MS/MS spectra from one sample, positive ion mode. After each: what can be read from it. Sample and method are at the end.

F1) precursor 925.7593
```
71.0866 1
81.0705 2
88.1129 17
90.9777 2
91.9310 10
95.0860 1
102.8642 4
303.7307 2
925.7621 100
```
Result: Composition C57H106KO6+; not identified further. Another ion of the same compound would help confirm this. It comes off at 1023 s.

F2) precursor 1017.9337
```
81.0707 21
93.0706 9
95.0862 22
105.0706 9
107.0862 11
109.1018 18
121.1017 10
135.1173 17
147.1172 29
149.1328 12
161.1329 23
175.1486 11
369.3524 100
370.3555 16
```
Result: Low-mass fragments fit 135.1173 C10H15+, 121.1017 C9H13+, 109.1018 C8H13+, 107.0862 C8H11+, 105.0706 C8H9+, 95.0862 C7H11+, 93.0706 C7H9+, 81.0707 C6H9+. Formula: undetermined. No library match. It comes off at 1023 s.

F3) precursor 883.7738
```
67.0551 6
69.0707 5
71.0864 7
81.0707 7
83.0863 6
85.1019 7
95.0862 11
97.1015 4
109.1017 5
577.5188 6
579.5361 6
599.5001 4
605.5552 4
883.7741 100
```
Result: Likely formula C55H104O6 ([M+Na]+, ion C55H104NaO6+). Class: Glycerolipids. It comes off at 1024 s.
Assigned peaks: 883.7741 precursor | 599.5001 C37H68NaO4+ | 109.1017 C8H13+ | 97.1015 C7H13+ | 95.0862 C7H11+ | 85.1019 C6H13+ | 83.0863 C6H11+ | 81.0707 C6H9+ | 71.0864 C5H11+ | 69.0707 C5H9+ | 67.0551 C5H7+

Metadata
Species: Homo sapiens
Acquired on: Q-Exactive
Preparation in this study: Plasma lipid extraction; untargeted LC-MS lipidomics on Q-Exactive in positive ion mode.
Clinical group: normal control
Method: positive mode LC-MS, Q-Exactive
Material: plasma
Dataset: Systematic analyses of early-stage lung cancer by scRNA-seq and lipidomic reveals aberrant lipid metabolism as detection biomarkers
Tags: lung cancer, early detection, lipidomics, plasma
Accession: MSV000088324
